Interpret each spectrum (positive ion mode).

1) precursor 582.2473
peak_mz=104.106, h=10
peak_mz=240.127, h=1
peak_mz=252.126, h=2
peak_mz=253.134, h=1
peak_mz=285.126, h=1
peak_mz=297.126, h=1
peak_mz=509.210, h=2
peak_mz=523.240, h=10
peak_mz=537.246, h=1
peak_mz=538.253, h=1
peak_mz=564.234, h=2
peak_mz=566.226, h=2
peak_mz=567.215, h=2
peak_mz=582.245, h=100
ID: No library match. Formula: undetermined. Precursor loses H2O to 564.234. Fragments with one fitting formula: 104.106 C5H14NO+. Often a marker: 104.106 (choline); isomers are possible.

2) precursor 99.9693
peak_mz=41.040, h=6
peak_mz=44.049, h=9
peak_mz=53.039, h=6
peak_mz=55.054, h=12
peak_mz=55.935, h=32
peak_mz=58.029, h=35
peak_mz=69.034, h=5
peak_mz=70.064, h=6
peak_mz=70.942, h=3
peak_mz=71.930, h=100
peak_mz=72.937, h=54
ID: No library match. Formula: undetermined.

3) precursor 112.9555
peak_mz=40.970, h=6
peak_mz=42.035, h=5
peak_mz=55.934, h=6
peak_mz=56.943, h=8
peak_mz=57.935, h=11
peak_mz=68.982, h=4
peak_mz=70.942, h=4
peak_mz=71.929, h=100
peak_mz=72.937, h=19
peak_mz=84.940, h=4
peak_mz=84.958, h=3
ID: Likely inorganic or metal-containing ion. (p = 0.80).

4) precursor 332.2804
peak_mz=57.070, h=17, annotation=C4H9+
peak_mz=69.070, h=11, annotation=C5H9+
peak_mz=83.086, h=22, annotation=C6H11+
peak_mz=95.086, h=14, annotation=C7H11+
peak_mz=97.101, h=6, annotation=C7H13+
peak_mz=107.085, h=21, annotation=C8H11+
peak_mz=109.101, h=11, annotation=C8H13+
peak_mz=121.101, h=14, annotation=C9H13+
peak_mz=125.096, h=10, annotation=C8H13O+
peak_mz=135.116, h=100, annotation=C10H15+
peak_mz=149.133, h=8, annotation=C11H17+
peak_mz=153.127, h=14, annotation=C10H17O+
peak_mz=191.179, h=16
peak_mz=209.190, h=14
ID: Ion C18H38NO4+, likely [M+NH4]+ of C18H34O4; structure open. (p = 0.87).
Candidates for C18H34O4 [M+NH4]+, with the chance of each: CC(C)CC(C)(C#CC(C)(CC(C)C)OCCO)OCCO: 29% | not listed: 71%

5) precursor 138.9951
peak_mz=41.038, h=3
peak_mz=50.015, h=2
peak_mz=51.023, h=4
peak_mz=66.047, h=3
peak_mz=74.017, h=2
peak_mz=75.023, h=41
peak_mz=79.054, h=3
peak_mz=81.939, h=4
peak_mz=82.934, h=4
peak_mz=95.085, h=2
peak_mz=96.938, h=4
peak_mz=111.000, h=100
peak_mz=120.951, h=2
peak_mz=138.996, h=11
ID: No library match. Tentative formulas, best first: C7H4ClO+, score 0.28. Precursor loses CO to 111.000.

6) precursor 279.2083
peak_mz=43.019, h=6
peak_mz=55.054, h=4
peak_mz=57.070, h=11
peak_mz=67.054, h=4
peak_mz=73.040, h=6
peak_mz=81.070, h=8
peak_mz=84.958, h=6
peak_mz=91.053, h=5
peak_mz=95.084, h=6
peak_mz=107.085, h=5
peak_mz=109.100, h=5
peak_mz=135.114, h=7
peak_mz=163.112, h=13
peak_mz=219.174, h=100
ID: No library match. Formula: undetermined. Fragments with one fitting formula: 163.112 C11H15O+, 107.085 C8H11+, 81.070 C6H9+, 73.040 C2H5N2O+, 57.070 C4H9+.

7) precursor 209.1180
peak_mz=41.039, h=58, annotation=C3H5+
peak_mz=43.018, h=11, annotation=C2H3O+
peak_mz=43.055, h=8, annotation=C3H7+
peak_mz=57.070, h=62, annotation=C4H9+
peak_mz=65.039, h=12, annotation=C5H5+
peak_mz=71.086, h=7, annotation=C5H11+
peak_mz=79.054, h=5, annotation=C6H7+
peak_mz=93.034, h=8, annotation=C6H5O+
peak_mz=99.080, h=6, annotation=C6H11O+
peak_mz=121.028, h=23, annotation=C7H5O2+
peak_mz=135.044, h=92, annotation=C8H7O2+
peak_mz=139.039, h=84, annotation=C7H7O3+
peak_mz=153.054, h=100, annotation=C8H9O3+
peak_mz=209.117, h=32, annotation=precursor
ID: Ion C12H17O3+, likely [M+H]+ of C12H16O3; structure open. (p = 0.87).

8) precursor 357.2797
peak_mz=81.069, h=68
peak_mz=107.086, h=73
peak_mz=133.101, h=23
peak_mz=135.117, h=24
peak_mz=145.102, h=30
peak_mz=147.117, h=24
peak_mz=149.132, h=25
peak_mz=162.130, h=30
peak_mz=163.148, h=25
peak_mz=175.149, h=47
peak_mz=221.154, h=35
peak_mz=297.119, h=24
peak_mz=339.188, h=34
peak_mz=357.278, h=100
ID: Ion formula C24H37O2+; adduct and structure open.

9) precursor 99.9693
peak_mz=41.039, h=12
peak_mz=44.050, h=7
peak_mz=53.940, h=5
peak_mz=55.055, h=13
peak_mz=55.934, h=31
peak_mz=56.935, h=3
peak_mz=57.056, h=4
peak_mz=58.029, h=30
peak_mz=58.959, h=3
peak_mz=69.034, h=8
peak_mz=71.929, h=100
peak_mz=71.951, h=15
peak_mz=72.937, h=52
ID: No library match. Formula: undetermined.

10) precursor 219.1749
peak_mz=69.069, h=4, annotation=C5H9+
peak_mz=119.085, h=4, annotation=C9H11+
peak_mz=121.100, h=16, annotation=C9H13+
peak_mz=123.080, h=3, annotation=C8H11O+
peak_mz=129.024, h=4
peak_mz=133.101, h=9, annotation=C10H13+
peak_mz=145.102, h=4, annotation=C11H13+
peak_mz=149.097, h=4
peak_mz=161.094, h=4
peak_mz=161.131, h=5
peak_mz=175.150, h=4
peak_mz=187.111, h=3
peak_mz=203.143, h=63, annotation=C14H19O+
peak_mz=219.174, h=100, annotation=precursor
ID: [M+H-H2O]+ of C15H24O2; best candidate, uncertain: 3,5-Di-tert-butyl-4-hydroxybenzyl alcohol, CC(C)(C)c1cc(CO)cc(C(C)(C)C)c1O. Class: Benzene and substituted derivatives. (p = 0.63).
Candidates for C15H24O2 [M+H-H2O]+, with the chance of each: 3,5-Di-tert-butyl-4-hydroxybenzyl alcohol, CC(C)(C)c1cc(CO)cc(C(C)(C)C)c1O: 63% | 2,6-di-tert-butyl-4-methoxyphenol, COc1cc(C(C)(C)C)c(O)c(C(C)(C)C)c1: 3% | not listed: 34%

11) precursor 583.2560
peak_mz=271.103, h=2, annotation=C10H15N4O5+
peak_mz=297.123, h=22, annotation=C17H17N2O3+
peak_mz=299.131, h=2
peak_mz=373.276, h=4
peak_mz=391.279, h=5
peak_mz=467.214, h=2
peak_mz=478.962, h=2
peak_mz=485.218, h=4, annotation=C28H29N4O4+
peak_mz=486.222, h=2
peak_mz=493.021, h=3
peak_mz=547.212, h=2
peak_mz=551.249, h=2
peak_mz=565.091, h=2
peak_mz=583.253, h=100, annotation=precursor
ID: Ion C33H35N4O6+, likely [M+H]+ of C33H34N4O6; structure open. (p = 0.77).
Candidates for C33H34N4O6 [M+H]+, with the chance of each: C=CC1=C(C)C2=Cc3[nH]c(c(CCC(=O)O)c3C)C=C3N=C(C=C4NC(O)(OC1=N2)C(C)=C4C=C)C(C)=C3CCC(=O)O: 8% | C=CC1=C(C)C(=O)NC1=Cc1[nH]c(Cc2[nH]c3c(c2CCC(=O)O)C(C)C2=C(C=C)C(=O)NC2=C3)c(CCC(=O)O)c1C: 3% | not listed: 89%

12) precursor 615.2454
peak_mz=241.096, h=22, annotation=C14H13N2O2+
peak_mz=269.088, h=9, annotation=C10H13N4O5+
peak_mz=283.105, h=12, annotation=C13H17NO6+•
peak_mz=301.117, h=63, annotation=C16H17N2O4+
peak_mz=329.113, h=25, annotation=C17H17N2O5+
peak_mz=524.202, h=12, annotation=C27H30N3O8+
peak_mz=525.208, h=12
peak_mz=542.216, h=9, annotation=C32H32NO7+
peak_mz=543.224, h=14, annotation=C30H31N4O6+
peak_mz=555.223, h=12, annotation=C31H31N4O6+
peak_mz=569.241, h=9, annotation=C32H33N4O6+
peak_mz=597.233, h=61, annotation=C33H33N4O7+
peak_mz=598.238, h=72
peak_mz=615.244, h=100, annotation=precursor
ID: Ion C33H35N4O8+, likely [M+H]+ of C33H34N4O8; structure open. (p = 0.89).

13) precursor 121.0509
peak_mz=52.018, h=4, annotation=C3H2N+
peak_mz=65.039, h=2
peak_mz=67.029, h=18, annotation=C3H3N2+
peak_mz=77.038, h=1
peak_mz=94.040, h=64, annotation=C4H4N3+
peak_mz=121.051, h=100, annotation=precursor
ID: [M+H]+ of C5H4N4, probably Purine, c1ncc2nc[nH]c2n1. (p = 0.86).
Candidates for C5H4N4 [M+H]+, with the chance of each: Purine, c1ncc2nc[nH]c2n1: 86% | not listed: 14%

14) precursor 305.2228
peak_mz=57.070, h=100, annotation=C4H9+
peak_mz=73.039, h=4
peak_mz=81.069, h=2
peak_mz=85.064, h=3
peak_mz=133.064, h=17
peak_mz=134.066, h=3
peak_mz=147.082, h=6
peak_mz=151.112, h=2
peak_mz=189.127, h=90, annotation=C13H17O+
peak_mz=233.188, h=4
peak_mz=245.190, h=36, annotation=C17H25O+
peak_mz=246.189, h=5
peak_mz=254.865, h=4
peak_mz=305.220, h=22, annotation=precursor
ID: Ion C18H29N2O2+, likely [M+H]+ of C18H28N2O2; structure open. (p = 0.75).

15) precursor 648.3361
peak_mz=98.024, h=1
peak_mz=177.949, h=1
peak_mz=416.144, h=1
peak_mz=435.137, h=1
peak_mz=472.180, h=1
peak_mz=472.302, h=24, annotation=C26H43NNaO5+
peak_mz=473.298, h=2
peak_mz=513.153, h=2
peak_mz=525.189, h=1
peak_mz=526.323, h=1
peak_mz=530.210, h=2
peak_mz=554.071, h=2
peak_mz=608.021, h=1
peak_mz=648.334, h=100, annotation=precursor
ID: Ion C32H51NNaO11+, likely [M+Na]+ of C32H51NO11; structure open. Class: Steroids and steroid derivatives. (p = 0.89).
Candidates for C32H51NO11 [M+Na]+, with the chance of each: Glycochenodeoxycholic acid 3-glucuronide, CC(CCC(=O)NCC(=O)O)C1CCC2C3C(O)CC4CC(OC5OC(C(=O)O)C(O)C(O)C5O)CCC4(C)C3CCC12C: 14% | CC(CCC(=O)NCC(=O)O)C1CCC2C3CCC4CC(OC5OC(C(=O)O)C(O)C(O)C5O)CCC4(C)C3CC(O)C12C (in silico): 5% | not listed: 81%

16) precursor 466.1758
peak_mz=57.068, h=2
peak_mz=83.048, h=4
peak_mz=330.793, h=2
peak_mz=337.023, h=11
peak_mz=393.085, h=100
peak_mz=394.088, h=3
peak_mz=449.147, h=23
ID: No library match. Formula: undetermined.

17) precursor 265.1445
peak_mz=57.070, h=6, annotation=C4H9+
peak_mz=135.044, h=14, annotation=C8H7O2+
peak_mz=153.054, h=10, annotation=C8H9O3+
peak_mz=167.070, h=13, annotation=C9H11O3+
peak_mz=191.107, h=3
peak_mz=223.133, h=100, annotation=C13H19O3+
ID: Ion C15H21O4+, likely [M+H]+ of C15H20O4; structure open. (p = 0.71).

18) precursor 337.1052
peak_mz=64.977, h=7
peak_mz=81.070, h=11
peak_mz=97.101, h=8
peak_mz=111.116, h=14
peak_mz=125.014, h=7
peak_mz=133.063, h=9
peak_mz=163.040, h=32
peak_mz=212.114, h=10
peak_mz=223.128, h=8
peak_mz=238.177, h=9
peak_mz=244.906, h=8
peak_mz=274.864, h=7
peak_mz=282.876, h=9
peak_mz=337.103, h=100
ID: Tentative composition C18H18NaO5+. This spectrum alone may not be enough to confirm it.

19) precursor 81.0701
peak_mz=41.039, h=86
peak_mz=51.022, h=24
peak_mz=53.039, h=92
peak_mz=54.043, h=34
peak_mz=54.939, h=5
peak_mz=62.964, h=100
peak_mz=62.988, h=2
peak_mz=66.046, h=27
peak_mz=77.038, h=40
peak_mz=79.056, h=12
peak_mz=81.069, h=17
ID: The ion at 41.039 would be the monomer if this is a proton-bound dimer. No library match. Formula: undetermined. Precursor loses C2H4 to 53.039. Fragments with one fitting formula: 41.039 C3H5+.

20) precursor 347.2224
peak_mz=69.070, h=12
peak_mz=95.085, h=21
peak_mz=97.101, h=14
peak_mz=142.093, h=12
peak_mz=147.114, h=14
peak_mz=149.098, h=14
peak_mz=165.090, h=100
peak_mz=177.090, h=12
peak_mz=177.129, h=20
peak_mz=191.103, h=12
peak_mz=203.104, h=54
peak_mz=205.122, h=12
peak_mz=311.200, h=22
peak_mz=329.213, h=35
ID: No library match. Formula: undetermined. Precursor loses 2 H2O to 311.200. Fragments with one fitting formula: 97.101 C7H13+, 95.085 C7H11+, 69.070 C5H9+.

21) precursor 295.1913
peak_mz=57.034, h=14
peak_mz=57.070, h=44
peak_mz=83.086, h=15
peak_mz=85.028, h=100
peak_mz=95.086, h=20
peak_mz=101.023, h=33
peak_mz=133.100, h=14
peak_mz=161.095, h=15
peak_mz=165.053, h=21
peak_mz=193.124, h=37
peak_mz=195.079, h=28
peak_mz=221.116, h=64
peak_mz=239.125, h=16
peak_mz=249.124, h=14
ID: Tentative composition C17H27O4+. This scan alone may not settle the call.

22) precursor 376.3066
peak_mz=45.034, h=25, annotation=C2H5O+
peak_mz=57.070, h=19, annotation=C4H9+
peak_mz=69.070, h=14, annotation=C5H9+
peak_mz=89.059, h=27
peak_mz=95.085, h=47, annotation=C7H11+
peak_mz=107.085, h=28, annotation=C8H11+
peak_mz=109.101, h=33, annotation=C8H13+
peak_mz=121.101, h=22, annotation=C9H13+
peak_mz=133.085, h=14
peak_mz=135.117, h=100, annotation=C10H15+
peak_mz=151.097, h=34, annotation=C6H15O4+
peak_mz=153.126, h=27, annotation=C10H17O+
peak_mz=191.180, h=17, annotation=C14H23+
peak_mz=209.188, h=13
ID: Ion C20H42NO5+, likely [M+NH4]+ of C20H38O5; structure open. (p = 0.87).

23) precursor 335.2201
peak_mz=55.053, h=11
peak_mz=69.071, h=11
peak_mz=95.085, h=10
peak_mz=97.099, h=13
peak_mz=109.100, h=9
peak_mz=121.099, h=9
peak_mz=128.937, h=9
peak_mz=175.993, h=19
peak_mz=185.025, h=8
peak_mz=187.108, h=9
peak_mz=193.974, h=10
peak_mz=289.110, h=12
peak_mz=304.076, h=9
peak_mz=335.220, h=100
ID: Tentative composition C18H32NaO4+. This spectrum alone may not be enough to confirm it.

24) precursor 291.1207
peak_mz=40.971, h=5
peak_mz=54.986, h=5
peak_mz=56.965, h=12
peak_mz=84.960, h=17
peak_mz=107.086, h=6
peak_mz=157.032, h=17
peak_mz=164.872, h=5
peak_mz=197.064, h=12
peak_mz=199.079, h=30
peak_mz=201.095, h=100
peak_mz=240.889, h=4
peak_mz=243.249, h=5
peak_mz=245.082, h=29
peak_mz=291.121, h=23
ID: Ion formula C14H20NaO5+; adduct and structure open. Another ion of the same compound would help confirm this. Much of the strong signal is not assigned to this ion.

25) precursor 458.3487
peak_mz=57.070, h=1, annotation=C4H9+
peak_mz=60.081, h=6, annotation=C3H10N+
peak_mz=83.086, h=2, annotation=C6H11+
peak_mz=85.029, h=9, annotation=C4H5O2+
peak_mz=95.084, h=2
peak_mz=144.101, h=2, annotation=C7H14NO2+
peak_mz=251.237, h=4, annotation=C17H31O+
peak_mz=261.221, h=1
peak_mz=279.231, h=3, annotation=C18H31O2+
peak_mz=297.241, h=24, annotation=C18H33O3+
peak_mz=298.247, h=2
peak_mz=353.270, h=2
peak_mz=381.263, h=3, annotation=C22H37O5+
peak_mz=458.347, h=100, annotation=precursor
ID: Tentatively the lipid CAR 18:1;O2 (C25H47NO6, [M+H]+). (p = 0.53).

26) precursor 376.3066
peak_mz=45.034, h=24, annotation=C2H5O+
peak_mz=57.070, h=11, annotation=C4H9+
peak_mz=83.086, h=16, annotation=C6H11+
peak_mz=89.060, h=35
peak_mz=95.086, h=37, annotation=C7H11+
peak_mz=107.086, h=24, annotation=C8H11+
peak_mz=109.101, h=20, annotation=C8H13+
peak_mz=121.101, h=20, annotation=C9H13+
peak_mz=125.096, h=11, annotation=C8H13O+
peak_mz=135.117, h=100, annotation=C10H15+
peak_mz=149.133, h=10, annotation=C11H17+
peak_mz=151.096, h=37, annotation=C6H15O4+
peak_mz=153.128, h=23, annotation=C10H17O+
peak_mz=191.179, h=15, annotation=C14H23+
ID: Ion C20H42NO5+, likely [M+NH4]+ of C20H38O5; structure open. (p = 0.88).

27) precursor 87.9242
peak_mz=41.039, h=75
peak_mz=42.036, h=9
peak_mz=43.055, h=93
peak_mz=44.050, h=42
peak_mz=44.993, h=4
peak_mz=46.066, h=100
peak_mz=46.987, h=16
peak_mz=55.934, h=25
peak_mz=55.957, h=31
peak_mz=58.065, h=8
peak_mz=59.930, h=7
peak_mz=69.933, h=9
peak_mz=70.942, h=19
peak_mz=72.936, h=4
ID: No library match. Formula: undetermined.

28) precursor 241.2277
peak_mz=43.055, h=20, annotation=C3H7+
peak_mz=55.055, h=100, annotation=C4H7+
peak_mz=57.070, h=58, annotation=C4H9+
peak_mz=61.040, h=37
peak_mz=69.069, h=77, annotation=C5H9+
peak_mz=73.040, h=91, annotation=C2H5N2O+
peak_mz=83.086, h=44, annotation=C6H11+
peak_mz=97.101, h=54, annotation=C7H13+
peak_mz=109.092, h=24
peak_mz=126.090, h=16
peak_mz=166.862, h=16
peak_mz=198.222, h=66, annotation=C13H28N+
peak_mz=208.965, h=21
peak_mz=241.227, h=27, annotation=precursor
ID: Tentative composition C14H29N2O+. (p = 0.63).

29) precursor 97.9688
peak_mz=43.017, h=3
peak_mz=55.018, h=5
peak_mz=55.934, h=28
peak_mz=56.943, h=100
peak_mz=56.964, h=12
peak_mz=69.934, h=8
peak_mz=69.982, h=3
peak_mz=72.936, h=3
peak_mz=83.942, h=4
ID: Likely inorganic or metal-containing ion. (p = 0.80).

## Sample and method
Organism or sample type: Homo sapiens
Instrument: 6545 Q-TOF LC/MS
Dose: 15 uL injection
Title: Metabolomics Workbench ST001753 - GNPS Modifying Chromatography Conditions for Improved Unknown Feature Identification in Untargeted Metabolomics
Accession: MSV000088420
